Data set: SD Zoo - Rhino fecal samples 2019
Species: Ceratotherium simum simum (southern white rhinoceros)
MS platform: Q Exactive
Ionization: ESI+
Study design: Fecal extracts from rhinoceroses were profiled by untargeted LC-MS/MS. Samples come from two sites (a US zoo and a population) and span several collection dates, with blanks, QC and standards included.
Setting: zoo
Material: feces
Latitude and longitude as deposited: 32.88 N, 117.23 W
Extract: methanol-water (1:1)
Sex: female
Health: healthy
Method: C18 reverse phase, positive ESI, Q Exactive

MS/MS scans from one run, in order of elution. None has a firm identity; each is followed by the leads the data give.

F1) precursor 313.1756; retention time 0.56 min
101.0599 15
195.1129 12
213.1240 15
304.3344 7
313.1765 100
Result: C15H25N2O5+; most likely C15H24N2O5 as [M+H]+. No structure assigned. This scan alone may not settle the call.
Annotated peaks: 313.1765 = precursor; 213.1240 = C10H17N2O3+; 195.1129 = C10H15N2O2+; 101.0599 = C5H9O2+
Possible structures for C15H24N2O5 [M+H]+ (probability): CC(C)(C)OC(=O)N1CCCC1C(=O)N1CCCC1C(=O)O: 0.12; other: 0.88

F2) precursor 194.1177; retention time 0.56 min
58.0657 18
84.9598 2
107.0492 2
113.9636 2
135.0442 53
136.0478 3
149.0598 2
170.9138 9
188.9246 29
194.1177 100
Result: [M]+ of C11H16NO2; best candidate, uncertain: (4-carboxyphenyl)methyl-trimethylazanium, C[N+](C)(C)Cc1ccc(C(=O)O)cc1. Likely class: Benzene and substituted derivatives.
Annotated peaks: 194.1177 = precursor; 135.0442 = C8H7O2+; 58.0657 = C3H8N+
Possible structures for C11H16NO2 [M]+ (probability): (4-carboxyphenyl)methyl-trimethylazanium, C[N+](C)(C)Cc1ccc(C(=O)O)cc1: 0.67; (3-carboxyphenyl)methyl-trimethylazanium, C[N+](C)(C)Cc1cccc(C(=O)O)c1: 0.03; other: 0.30

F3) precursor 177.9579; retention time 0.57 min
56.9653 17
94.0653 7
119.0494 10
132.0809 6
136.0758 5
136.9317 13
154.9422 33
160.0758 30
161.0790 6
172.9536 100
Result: Reads as inorganic or metal-containing ion.

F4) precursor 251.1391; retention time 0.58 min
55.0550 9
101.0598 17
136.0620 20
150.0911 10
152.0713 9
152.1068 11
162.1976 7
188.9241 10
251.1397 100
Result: The ion is C13H19N2O3+. This ion alone may not settle the call.
Annotated peaks: 251.1397 = precursor; 152.1068 = C9H14NO+; 152.0713 = C8H10NO2+; 150.0911 = C9H12NO+; 101.0598 = C5H9O2+; 55.0550 = C4H7+

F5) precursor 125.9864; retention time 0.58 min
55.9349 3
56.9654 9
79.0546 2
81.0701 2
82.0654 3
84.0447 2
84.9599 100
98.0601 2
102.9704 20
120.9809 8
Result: Probably not a sample metabolite as such: calcium adduct ion, CaC3H4NO2+.

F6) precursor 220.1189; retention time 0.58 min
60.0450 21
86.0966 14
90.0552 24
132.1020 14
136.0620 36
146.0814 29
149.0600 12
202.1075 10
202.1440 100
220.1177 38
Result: The ion is C9H18NO5+.

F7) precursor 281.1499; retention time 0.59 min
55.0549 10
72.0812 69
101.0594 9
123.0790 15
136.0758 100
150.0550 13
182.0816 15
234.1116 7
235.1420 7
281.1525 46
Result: Tentatively Val-Tyr, CC(C)C(N)C(=O)NC(Cc1ccc(O)cc1)C(=O)O or a related isomer (C14H20N2O4, [M+H]+). Likely class: Carboxylic acids and derivatives.
Annotated peaks: 281.1525 = precursor; 182.0816 = C9H12NO3+; 150.0550 = C8H8NO2+; 136.0758 = C8H10NO+; 101.0594 = C5H9O2+; 72.0812 = C4H10N+; 55.0549 = C4H7+
Possible structures for C14H20N2O4 [M+H]+ (probability): Val-Tyr, CC(C)C(N)C(=O)NC(Cc1ccc(O)cc1)C(=O)O: 0.21; Tyrosyl-Valine, CC(C)C(NC(=O)C(N)Cc1ccc(O)cc1)C(=O)O: 0.05; other: 0.74

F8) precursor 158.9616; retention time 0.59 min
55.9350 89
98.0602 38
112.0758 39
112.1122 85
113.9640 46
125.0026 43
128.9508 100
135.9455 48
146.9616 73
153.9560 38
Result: Probably not a sample metabolite as such: iron adduct ion, FeC3H5NO3+.

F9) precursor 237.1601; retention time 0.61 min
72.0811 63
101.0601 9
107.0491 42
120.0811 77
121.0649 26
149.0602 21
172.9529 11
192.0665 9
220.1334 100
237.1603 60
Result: [M+H]+ of C13H20N2O2; best candidate, uncertain: N-(4-aminobutyl)-3-(4-hydroxyphenyl)propanimidic acid, NCCCCNC(=O)CCc1ccc(O)cc1.
Annotated peaks: 237.1603 = precursor; 220.1334 = C13H18NO2+; 149.0602 = C9H9O2+; 121.0649 = C8H9O+; 120.0811 = C8H10N+; 107.0491 = C7H7O+; 101.0601 = C5H9O2+; 72.0811 = C4H10N+
Possible structures for C13H20N2O2 [M+H]+ (probability): N-(4-aminobutyl)-3-(4-hydroxyphenyl)propanimidic acid, NCCCCNC(=O)CCc1ccc(O)cc1: 0.62; N-(4-aminobutyl)-3-(2-hydroxyphenyl)propanamide, NCCCCNC(=O)CCc1ccccc1O: 0.03; other: 0.35

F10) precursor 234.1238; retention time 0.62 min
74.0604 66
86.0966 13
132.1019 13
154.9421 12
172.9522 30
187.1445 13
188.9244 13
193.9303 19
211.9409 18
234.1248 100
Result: Ion formula probably C12H16N3O2+. This scan alone may not settle the call.

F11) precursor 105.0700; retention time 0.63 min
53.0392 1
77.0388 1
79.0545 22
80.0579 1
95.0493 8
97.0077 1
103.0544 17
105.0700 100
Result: The ion is C8H9+.

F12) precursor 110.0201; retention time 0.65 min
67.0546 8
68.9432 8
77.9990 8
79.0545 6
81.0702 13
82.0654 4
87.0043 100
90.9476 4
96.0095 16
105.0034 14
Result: Probably not a sample metabolite as such: magnesium adduct ion, MgC2H4N3O+. This scan alone may not settle the call.

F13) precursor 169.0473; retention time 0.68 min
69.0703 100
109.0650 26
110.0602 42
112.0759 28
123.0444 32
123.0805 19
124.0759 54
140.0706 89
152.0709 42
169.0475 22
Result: By mass alone: 69.0703 C5H9+. Formula: undetermined. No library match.

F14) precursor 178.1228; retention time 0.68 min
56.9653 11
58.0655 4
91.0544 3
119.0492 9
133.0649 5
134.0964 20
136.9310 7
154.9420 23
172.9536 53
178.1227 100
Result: Ion formula probably C11H16NO+.

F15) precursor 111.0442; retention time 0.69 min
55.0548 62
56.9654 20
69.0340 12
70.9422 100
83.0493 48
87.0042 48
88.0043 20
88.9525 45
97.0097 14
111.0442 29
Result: C6H7O2+; most likely C6H6O2 as [M+H]+. No structure assigned. Some main peaks are unassigned, so the spectrum may be mixed.

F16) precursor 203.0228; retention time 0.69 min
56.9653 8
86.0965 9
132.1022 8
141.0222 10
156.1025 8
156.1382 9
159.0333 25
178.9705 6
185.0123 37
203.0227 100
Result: Probably not a sample metabolite as such: calcium adduct ion, CaC6H11O5+.

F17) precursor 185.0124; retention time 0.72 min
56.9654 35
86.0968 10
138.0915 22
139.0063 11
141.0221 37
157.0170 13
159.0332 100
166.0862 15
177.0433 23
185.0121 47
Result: Probably not a sample metabolite as such: calcium adduct ion, CaC6H9O4+.

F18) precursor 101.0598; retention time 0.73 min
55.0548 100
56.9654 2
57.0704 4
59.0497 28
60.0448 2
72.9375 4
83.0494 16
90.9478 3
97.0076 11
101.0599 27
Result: [M+H]+ of C5H8O2; best candidate, uncertain: 5-valerolactone, O=C1CCCCO1. Likely class: Lactones.
Annotated peaks: 101.0599 = precursor; 83.0494 = C5H7O+; 59.0497 = C3H7O+; 55.0548 = C4H7+
Possible structures for C5H8O2 [M+H]+ (probability): 5-valerolactone, O=C1CCCCO1: 0.64; Gamma-Valerolactone, CC1CCC(=O)O1: 0.05; other: 0.31

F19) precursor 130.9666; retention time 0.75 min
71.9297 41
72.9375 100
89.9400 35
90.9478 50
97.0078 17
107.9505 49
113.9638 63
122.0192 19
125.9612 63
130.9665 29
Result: Reads as inorganic or metal-containing ion.

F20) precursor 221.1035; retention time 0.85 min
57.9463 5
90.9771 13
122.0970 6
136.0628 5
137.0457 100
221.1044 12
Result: C10H13N4O2+; most likely C10H12N4O2 as [M+H]+. No structure assigned.
Annotated peaks: 221.1044 = precursor; 137.0457 = C5H5N4O+; 122.0970 = C8H12N+

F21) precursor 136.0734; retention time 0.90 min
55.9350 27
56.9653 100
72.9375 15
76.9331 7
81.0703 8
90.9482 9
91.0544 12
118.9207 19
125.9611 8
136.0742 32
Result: Reads as inorganic or metal-containing ion.

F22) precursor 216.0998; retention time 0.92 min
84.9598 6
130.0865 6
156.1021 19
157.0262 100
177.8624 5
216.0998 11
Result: C11H15NNaO2+; most likely C11H15NO2 as [M+Na]+. No structure assigned.
Annotated peaks: 216.0998 = precursor; 157.0262 = C8H6NaO2+; 156.1021 = C8H14NO2+; 130.0865 = C6H12NO2+

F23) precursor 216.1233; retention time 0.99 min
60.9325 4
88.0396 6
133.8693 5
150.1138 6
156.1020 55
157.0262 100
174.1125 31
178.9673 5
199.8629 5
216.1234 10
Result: Ion formula probably C10H18NO4+.

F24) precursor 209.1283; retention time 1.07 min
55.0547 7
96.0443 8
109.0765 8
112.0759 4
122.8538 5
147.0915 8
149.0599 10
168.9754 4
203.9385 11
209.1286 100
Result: Ion formula probably C11H17N2O2+. This scan alone may not settle the call.
Annotated peaks: 209.1286 = precursor; 149.0599 = C9H9O2+; 147.0915 = C9H11N2+; 112.0759 = C6H10NO+; 109.0765 = C6H9N2+; 96.0443 = C5H6NO+; 55.0547 = C4H7+

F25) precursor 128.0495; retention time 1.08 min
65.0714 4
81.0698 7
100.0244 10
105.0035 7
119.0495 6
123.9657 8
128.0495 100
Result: Ion formula probably C9H6N+. This ion alone may not settle the call.

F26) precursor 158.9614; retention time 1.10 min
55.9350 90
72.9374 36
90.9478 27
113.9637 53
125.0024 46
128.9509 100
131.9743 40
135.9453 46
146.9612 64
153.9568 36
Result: Reads as inorganic or metal-containing ion.

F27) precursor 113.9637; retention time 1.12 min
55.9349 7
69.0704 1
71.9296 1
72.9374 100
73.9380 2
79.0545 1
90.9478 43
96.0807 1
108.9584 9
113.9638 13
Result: Probably not a sample metabolite as such: iron adduct ion, FeC2H4NO+.

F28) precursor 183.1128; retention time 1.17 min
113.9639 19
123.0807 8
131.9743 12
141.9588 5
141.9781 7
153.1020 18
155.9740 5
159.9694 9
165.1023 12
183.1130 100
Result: The ion is C9H15N2O2+. This scan alone may not settle the call.

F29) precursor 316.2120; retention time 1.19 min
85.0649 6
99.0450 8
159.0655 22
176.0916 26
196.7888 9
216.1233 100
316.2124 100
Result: [M+H]+ of C16H29NO5; best candidate, uncertain: COC(=O)CCC(=O)OCCN1C(C)(C)CC(O)CC1(C)C.
Annotated peaks: 316.2124 = precursor; 216.1233 = C10H18NO4+; 176.0916 = C7H14NO4+; 159.0655 = C7H11O4+; 99.0450 = C5H7O2+; 85.0649 = C5H9O+
Possible structures for C16H29NO5 [M+H]+ (probability): COC(=O)CCC(=O)OCCN1C(C)(C)CC(O)CC1(C)C: 0.64; C=C(CC(=O)OC)OOCCN1C(C)(C)CC(O)CC1(C)C: 0.06; COC(=O)CCC(=O)OCCN1C(C)(C)CCC(O)C1(C)C: 0.03; other: 0.27

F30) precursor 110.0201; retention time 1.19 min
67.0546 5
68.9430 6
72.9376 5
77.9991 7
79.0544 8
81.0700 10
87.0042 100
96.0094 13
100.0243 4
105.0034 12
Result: Probably not a sample metabolite as such: magnesium adduct ion, MgC2H4N3O+. This scan alone may not settle the call.
